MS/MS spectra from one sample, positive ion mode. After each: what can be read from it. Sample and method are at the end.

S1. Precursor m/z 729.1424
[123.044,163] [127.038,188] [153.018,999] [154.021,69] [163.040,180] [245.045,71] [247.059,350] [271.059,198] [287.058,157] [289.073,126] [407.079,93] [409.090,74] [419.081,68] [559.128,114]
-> Ion C37H29O16+, likely [M+H]+ of C37H28O16; structure open. Retention time: 6.8 min.
Peak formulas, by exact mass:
  409.090 = C22H17O8+
  271.059 = C15H11O5+
  247.059 = C13H11O5+
  153.018 = C7H5O4+
  127.038 = C6H7O3+
  123.044 = C7H7O2+

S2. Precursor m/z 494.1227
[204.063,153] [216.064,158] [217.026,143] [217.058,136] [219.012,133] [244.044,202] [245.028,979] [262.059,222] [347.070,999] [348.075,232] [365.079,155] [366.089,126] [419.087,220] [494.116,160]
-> Ion C21H24N3O9S+, likely [M+H]+ of C21H23N3O9S; structure open. Class: Carboxylic acids and derivatives. Retention time: 6.9 min.
Peak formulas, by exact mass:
  494.116 = C21H24N3O9S+ (precursor)
  366.089 = C19H16N3O3S+
  365.079 = C16H17N2O6S+
  347.070 = C16H15N2O5S+
  262.059 = C6H16NO8S+
  245.028 = C9H9O8+
  244.044 = C9H10NO7+
  219.012 = C7H7O8+
  217.058 = C8H11NO6+•
  217.026 = C7H9N2O4S+
Ranked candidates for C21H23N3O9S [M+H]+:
  CC1=C(SCC(NC(=O)CCC(N)C(=O)O)C(=O)NCC(=O)O)C(=O)c2c(O)cccc2C1=O 0.50
  not listed 0.50

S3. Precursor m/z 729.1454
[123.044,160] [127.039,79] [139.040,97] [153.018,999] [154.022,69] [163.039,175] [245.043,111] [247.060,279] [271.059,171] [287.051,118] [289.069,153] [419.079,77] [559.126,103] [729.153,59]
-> Ion C37H29O16+, likely [M+H]+ of C37H28O16; structure open. Retention time: 6.8 min.
Peak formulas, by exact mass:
  289.069 = C15H13O6+
  271.059 = C15H11O5+
  247.060 = C13H11O5+
  245.043 = C13H9O5+
  163.039 = C9H7O3+
  153.018 = C7H5O4+
  127.039 = C6H7O3+
  123.044 = C7H7O2+

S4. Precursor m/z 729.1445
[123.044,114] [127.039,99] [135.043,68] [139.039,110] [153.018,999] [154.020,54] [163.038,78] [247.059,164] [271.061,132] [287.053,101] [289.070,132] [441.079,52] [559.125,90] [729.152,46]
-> Ion C37H29O16+, likely [M+H]+ of C37H28O16; structure open. Retention time: 6.8 min.
Peak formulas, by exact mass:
  441.079 = C22H17O10+
  289.070 = C15H13O6+
  287.053 = C15H11O6+
  247.059 = C13H11O5+
  163.038 = C9H7O3+
  153.018 = C7H5O4+
  139.039 = C7H7O3+
  135.043 = C8H7O2+
  127.039 = C6H7O3+
  123.044 = C7H7O2+

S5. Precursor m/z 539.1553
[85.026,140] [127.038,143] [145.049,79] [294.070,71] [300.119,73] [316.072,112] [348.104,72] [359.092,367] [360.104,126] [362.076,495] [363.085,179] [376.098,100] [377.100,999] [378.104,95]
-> Ion formula probably C28H27O11+. This scan alone may not settle the call. Retention time: 6.9 min.
Peak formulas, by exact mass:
  377.100 = C22H17O6+
  376.098 = C15H20O11+•
  363.085 = C21H15O6+
  362.076 = C21H14O6+•
  360.104 = C15H20O10+•
  359.092 = C22H15O5+
  316.072 = C20H12O4+•
  145.049 = C6H9O4+
  127.038 = C6H7O3+

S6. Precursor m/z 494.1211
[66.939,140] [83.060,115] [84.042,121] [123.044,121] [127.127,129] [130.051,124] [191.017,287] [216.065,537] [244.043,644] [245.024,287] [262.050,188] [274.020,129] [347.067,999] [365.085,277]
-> Ion C21H24N3O9S+, likely [M+H]+ of C21H23N3O9S; structure open. Class: Carboxylic acids and derivatives. Retention time: 6.9 min.
Peak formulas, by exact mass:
  365.085 = C17H17O9+
  347.067 = C16H15N2O5S+
  274.020 = C9H8NO9+
  244.043 = C9H10NO7+
  191.017 = C4H5N3O6+•
  130.051 = C8H6N2+•
  123.044 = C7H7O2+
  83.060 = C4H7N2+
Ranked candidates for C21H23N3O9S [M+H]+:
  CC1=C(SCC(NC(=O)CCC(N)C(=O)O)C(=O)NCC(=O)O)C(=O)c2c(O)cccc2C1=O 0.50
  not listed 0.50

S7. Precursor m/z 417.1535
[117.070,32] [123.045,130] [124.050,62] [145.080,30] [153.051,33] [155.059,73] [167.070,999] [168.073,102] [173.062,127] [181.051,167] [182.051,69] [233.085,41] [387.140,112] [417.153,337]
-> Ion C22H25O8+, likely [M+H]+ of C22H24O8; structure open. This scan alone may not settle the call. Retention time: 6.9 min.
Peak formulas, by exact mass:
  417.153 = C22H25O8+ (precursor)
  167.070 = C9H11O3+

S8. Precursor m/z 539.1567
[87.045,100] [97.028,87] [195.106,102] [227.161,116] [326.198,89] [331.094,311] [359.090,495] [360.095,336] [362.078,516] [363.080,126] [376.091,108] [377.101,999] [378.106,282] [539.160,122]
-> Ion formula probably C25H29ClFN2O8+. Retention time: 6.9 min.
Peak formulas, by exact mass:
  539.160 = C25H29ClFN2O8+ (precursor)
  360.095 = C23H16ClFN+
  195.106 = C8H17ClFN2+
  97.028 = C5H5O2+
Ranked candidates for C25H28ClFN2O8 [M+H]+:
  O=C1CN2CCOC2(c2ccccc2F)c2cc(Cl)ccc2N1CCOC1OC(CO)C(O)C(O)C1O (in silico) 0.11
  not listed 0.89

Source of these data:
Source: Nepenthes x ventrata
Acquired on: Bruker Daltonics maXis series
Sample metadata: method: concentrated injection, positive mode; time: 72 h; extract: polar (methanol buffer); treatment: fed Drosophila melanogaster; material: leaf blade
Dataset: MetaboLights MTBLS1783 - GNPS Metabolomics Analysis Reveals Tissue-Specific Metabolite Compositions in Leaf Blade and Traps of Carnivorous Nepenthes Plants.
Tags: GNPS Metabolomics MetaboLights
